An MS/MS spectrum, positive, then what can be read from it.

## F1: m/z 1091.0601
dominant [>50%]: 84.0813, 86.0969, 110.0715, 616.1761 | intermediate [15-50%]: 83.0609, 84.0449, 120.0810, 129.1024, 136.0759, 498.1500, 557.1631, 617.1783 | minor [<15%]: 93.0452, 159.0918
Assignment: Low-mass fragments fit 159.0918 C10H11N2+, 120.0810 C8H10N+, 110.0715 C5H8N3+, 93.0452 C5H5N2+, 86.0969 C5H12N+, 84.0813 C5H10N+, 84.0449 C4H6NO+, 83.0609 C4H7N2+. No formula scored well. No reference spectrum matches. RT = 169 s

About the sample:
Organism or sample type: Golden Syrian hamster
MS platform: Q Exactive Plus
Material: spleen
Health: uninfected
Method: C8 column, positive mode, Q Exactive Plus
Treatment: no antibiotics
Project: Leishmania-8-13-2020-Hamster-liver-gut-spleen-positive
